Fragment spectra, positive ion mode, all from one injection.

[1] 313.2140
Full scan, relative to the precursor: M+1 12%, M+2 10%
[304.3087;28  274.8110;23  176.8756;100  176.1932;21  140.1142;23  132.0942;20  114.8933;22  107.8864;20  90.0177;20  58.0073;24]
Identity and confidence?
Ion formula C16H34KO3+; adduct and structure open. This ion alone may not settle the call. Much of the strong signal is not assigned to this ion. Observed at 10.4 min. CE 35.

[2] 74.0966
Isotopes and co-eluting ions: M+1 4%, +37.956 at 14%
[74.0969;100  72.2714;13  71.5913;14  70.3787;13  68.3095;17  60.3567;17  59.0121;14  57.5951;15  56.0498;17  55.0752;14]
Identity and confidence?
Ion formula probably C4H12N+. Much of the strong signal is not assigned to this ion. Observed at 10.4 min. CE 35.

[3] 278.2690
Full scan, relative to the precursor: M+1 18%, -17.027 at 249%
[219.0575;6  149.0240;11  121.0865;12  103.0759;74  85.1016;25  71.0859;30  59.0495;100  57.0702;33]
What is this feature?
Tentatively 1-[2-(2-methoxyethoxy)ethoxy]decane, CCCCCCCCCCOCCOCCOC or a related isomer (C15H32O3, [M+NH4]+). Observed at 10.4 min. CE 35.
Peaks:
  57.0702 = C4H9+
  59.0495 = C3H7O+
  71.0859 = C5H11+
  85.1016 = C6H13+
  103.0759 = C5H11O2+
  121.0865 = C5H13O3+
Ranked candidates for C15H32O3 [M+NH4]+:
  1-[2-(2-methoxyethoxy)ethoxy]decane, CCCCCCCCCCOCCOCCOC 0.52
  2-(1-decoxypropan-2-yloxy)ethanol, CCCCCCCCCCOCC(C)OCCO 0.04
  none of these 0.44

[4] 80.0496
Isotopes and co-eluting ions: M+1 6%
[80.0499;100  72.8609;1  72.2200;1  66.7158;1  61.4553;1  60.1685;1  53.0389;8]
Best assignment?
Ion formula C5H6N+; adduct and structure open. A better scan would help confirm this. Observed at 10.4 min. CE 35.
Peaks:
  53.0389 = C4H5+ (loss of HCN)
  80.0499 = C5H6N+ precursor

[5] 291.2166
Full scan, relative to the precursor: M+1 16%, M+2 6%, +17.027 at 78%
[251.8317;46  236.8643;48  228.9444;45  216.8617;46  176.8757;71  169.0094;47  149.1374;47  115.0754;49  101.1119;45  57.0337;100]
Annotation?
Ion formula C15H31O5+; adduct and structure open. Much of the strong signal is not assigned to this ion. Observed at 10.4 min. CE 35.

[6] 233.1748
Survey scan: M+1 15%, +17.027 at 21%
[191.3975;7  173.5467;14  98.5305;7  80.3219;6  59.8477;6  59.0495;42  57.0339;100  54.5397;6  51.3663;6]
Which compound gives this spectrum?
Ion formula C12H25O4+; adduct and structure open. Observed at 10.4 min. CE 35.
Peaks:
  57.0339 = C3H5O+
  59.0495 = C3H7O+

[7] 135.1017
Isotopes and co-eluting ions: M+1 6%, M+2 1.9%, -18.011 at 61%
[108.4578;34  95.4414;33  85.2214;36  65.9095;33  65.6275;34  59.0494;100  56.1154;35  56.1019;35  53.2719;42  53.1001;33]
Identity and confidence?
Likely formula C6H14O3 ([M+H]+, ion C6H15O3+). Much of the strong signal is not assigned to this ion. Observed at 10.4 min. CE 35.

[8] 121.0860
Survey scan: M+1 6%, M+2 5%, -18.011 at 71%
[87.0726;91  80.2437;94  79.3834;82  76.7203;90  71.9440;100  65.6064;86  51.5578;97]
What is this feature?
Ion formula probably C5H13O3+. A better scan would help confirm this. Much of the strong signal is not assigned to this ion. Observed at 10.4 min. CE 35.

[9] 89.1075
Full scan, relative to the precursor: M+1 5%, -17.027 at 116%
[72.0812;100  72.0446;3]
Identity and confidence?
Likely formula C4H12N2 ([M+H]+, ion C4H13N2+). Observed at 10.4 min. CE 35.
Peaks:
  72.0812 = C4H10N+ (loss of NH3)
Ranked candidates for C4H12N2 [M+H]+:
  Putrescine, NCCCCN 0.37
  1,1-Dimethylethylenediamine, CN(C)CCN 0.06
  N-Ethylethylenediamine, CCNCCN 0.05
  none of these 0.52

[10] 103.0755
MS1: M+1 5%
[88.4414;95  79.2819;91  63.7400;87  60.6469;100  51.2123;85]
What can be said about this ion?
Ion formula probably C5H11O2+. A better scan would help confirm this. Much of the strong signal is not assigned to this ion. Observed at 10.4 min. CE 35.

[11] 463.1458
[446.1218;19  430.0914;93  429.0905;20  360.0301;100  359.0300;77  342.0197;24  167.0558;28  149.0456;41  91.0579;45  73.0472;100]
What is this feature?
Reads as siloxane background ion. Observed at 10.5 min. CE 35.

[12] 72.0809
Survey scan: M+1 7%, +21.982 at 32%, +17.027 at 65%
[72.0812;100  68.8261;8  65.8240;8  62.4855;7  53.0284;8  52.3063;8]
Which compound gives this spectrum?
Ion formula probably C4H10N+. This ion alone may not settle the call. Observed at 10.5 min. CE 35.

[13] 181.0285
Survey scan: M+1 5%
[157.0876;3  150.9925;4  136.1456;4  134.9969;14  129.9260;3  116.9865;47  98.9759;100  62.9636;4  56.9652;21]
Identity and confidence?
Reads as inorganic or metal-containing ion. Observed at 10.5 min. CE 35.

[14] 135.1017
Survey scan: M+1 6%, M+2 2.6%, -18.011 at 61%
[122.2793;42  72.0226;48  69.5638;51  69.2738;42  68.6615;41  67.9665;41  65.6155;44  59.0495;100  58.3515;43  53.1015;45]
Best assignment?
Likely formula C6H14O3 ([M+H]+, ion C6H15O3+). Much of the strong signal is not assigned to this ion. Observed at 10.5 min. CE 35.

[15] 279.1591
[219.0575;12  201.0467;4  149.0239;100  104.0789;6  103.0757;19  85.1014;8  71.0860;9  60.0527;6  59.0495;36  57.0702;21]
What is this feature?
Likely formula C16H22O4 ([M+H]+, ion C16H23O4+). The spectrum may be mixed. Observed at 10.5 min. CE 35.
Peaks:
  57.0702 = C4H9+
  59.0495 = C3H7O+
  71.0860 = C5H11+
  85.1014 = C6H13+
  103.0757 = C5H11O2+
  149.0239 = C8H5O3+
Ranked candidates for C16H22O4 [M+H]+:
  Dibutyl phthalate, CCCCOC(=O)c1ccccc1C(=O)OCCCC 0.30
  Octyl hydrogen phthalate, CCCCCCCCOC(=O)c1ccccc1C(=O)O 0.07
  Diisobutyl phthalate, CC(C)COC(=O)c1ccccc1C(=O)OCC(C)C 0.06
  none of these 0.57

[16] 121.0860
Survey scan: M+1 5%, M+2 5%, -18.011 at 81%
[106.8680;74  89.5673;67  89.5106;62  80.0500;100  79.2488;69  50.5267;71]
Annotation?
Ion formula probably C5H13O3+. A better scan would help confirm this. Much of the strong signal is not assigned to this ion. Observed at 10.5 min. CE 35.

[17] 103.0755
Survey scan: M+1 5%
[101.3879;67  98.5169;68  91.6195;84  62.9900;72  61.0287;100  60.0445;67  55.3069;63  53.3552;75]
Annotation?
Likely formula C5H10O2 ([M+H]+, ion C5H11O2+). Much of the strong signal is not assigned to this ion. Observed at 10.5 min. CE 35.

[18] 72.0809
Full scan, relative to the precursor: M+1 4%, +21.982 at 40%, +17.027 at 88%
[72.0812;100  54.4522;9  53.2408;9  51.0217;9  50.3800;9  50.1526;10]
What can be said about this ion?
Ion formula probably C4H10N+. This ion alone may not settle the call. Observed at 10.6 min. CE 35.

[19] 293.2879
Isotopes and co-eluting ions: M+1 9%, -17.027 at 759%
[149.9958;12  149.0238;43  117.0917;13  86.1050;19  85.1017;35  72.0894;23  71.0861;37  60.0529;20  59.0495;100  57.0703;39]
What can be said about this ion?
Likely formula C16H34O3 ([M+NH4]+, ion C16H38NO3+). The selected precursor is its M+1 isotope peak. Observed at 10.6 min. CE 35.

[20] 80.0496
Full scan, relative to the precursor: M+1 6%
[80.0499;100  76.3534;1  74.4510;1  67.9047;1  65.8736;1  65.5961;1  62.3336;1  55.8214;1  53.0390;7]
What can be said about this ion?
Ion formula C5H6N+; adduct and structure open. A better scan would help confirm this. Observed at 10.6 min. CE 35.

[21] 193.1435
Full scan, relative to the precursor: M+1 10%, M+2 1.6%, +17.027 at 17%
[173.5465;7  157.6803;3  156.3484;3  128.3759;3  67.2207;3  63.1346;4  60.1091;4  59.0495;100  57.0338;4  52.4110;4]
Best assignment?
Likely formula C9H20O4 ([M+H]+, ion C9H21O4+). Observed at 10.6 min. CE 35.
Peaks:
  57.0338 = C3H5O+
  59.0495 = C3H7O+
Ranked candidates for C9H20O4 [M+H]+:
  2-[2-(2-hydroxypropoxy)propoxy]propan-1-ol, CC(O)COC(C)COC(C)CO 0.19
  1-[2-(2-hydroxypropoxy)propoxy]propan-2-ol, CC(O)COCC(C)OCC(C)O 0.10
  3-[3-(3-hydroxypropoxy)propoxy]propan-1-ol, OCCCOCCCOCCCO 0.07
  none of these 0.64

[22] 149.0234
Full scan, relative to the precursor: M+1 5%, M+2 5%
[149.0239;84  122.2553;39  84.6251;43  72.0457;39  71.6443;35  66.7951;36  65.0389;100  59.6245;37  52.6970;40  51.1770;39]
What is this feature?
Ion formula C8H5O3+; adduct and structure open. A better scan would help confirm this. Much of the strong signal is not assigned to this ion. Observed at 10.6 min. CE 35.

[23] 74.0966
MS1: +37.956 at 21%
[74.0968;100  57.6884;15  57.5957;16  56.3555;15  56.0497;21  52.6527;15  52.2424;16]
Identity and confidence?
Ion formula C4H12N+; adduct and structure open. A better scan would help confirm this. Observed at 10.6 min. CE 35.

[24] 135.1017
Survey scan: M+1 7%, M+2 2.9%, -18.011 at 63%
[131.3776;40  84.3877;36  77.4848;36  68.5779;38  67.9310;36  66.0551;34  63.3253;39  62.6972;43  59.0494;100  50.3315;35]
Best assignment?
Likely formula C6H14O3 ([M+H]+, ion C6H15O3+). Much of the strong signal is not assigned to this ion. Observed at 10.6 min. CE 35.

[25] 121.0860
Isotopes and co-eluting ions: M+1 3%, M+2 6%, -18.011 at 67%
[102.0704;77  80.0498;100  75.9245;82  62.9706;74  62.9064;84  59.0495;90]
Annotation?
Likely formula C5H12O3 ([M+H]+, ion C5H13O3+). Much of the strong signal is not assigned to this ion. Observed at 10.6 min. CE 35.

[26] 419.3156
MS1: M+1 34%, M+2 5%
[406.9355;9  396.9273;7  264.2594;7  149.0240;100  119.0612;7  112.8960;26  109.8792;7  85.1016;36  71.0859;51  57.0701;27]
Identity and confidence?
Candidate ion formulas, none certain: C26H43O4+ (57% of fragment height). The first would be C26H42O4 as [M+H]+. Under C26H43O4+: assigned ions: 149.0240 C8H5O3+, 85.1016 C6H13+, 71.0859 C5H11+, 57.0701 C4H9+. Observed at 10.6 min. CE 35.

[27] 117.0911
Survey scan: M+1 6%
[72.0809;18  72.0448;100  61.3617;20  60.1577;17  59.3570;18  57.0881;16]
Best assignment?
Likely formula C6H12O2 ([M+H]+, ion C6H13O2+). Much of the strong signal is not assigned to this ion. Observed at 10.6 min. CE 35.

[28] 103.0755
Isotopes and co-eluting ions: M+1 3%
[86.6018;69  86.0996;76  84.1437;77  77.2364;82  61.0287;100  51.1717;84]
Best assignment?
Likely formula C5H10O2 ([M+H]+, ion C5H11O2+). Much of the strong signal is not assigned to this ion. Observed at 10.6 min. CE 35.

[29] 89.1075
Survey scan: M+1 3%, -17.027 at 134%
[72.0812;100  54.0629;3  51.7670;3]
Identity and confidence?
Likely formula C4H12N2 ([M+H]+, ion C4H13N2+). Observed at 10.6 min. CE 35.
Peaks:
  72.0812 = C4H10N+ (loss of NH3)
Ranked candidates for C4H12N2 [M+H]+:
  Putrescine, NCCCCN 0.30
  none of these 0.70

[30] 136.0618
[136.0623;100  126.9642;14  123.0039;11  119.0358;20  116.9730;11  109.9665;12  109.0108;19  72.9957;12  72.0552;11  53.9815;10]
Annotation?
Ion formula C5H6N5+; adduct and structure open. Observed at 10.6 min. CE 35.

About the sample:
Source: Vibrio cholerae
Instrument: Thermo Fusion Orbitrap
Sample: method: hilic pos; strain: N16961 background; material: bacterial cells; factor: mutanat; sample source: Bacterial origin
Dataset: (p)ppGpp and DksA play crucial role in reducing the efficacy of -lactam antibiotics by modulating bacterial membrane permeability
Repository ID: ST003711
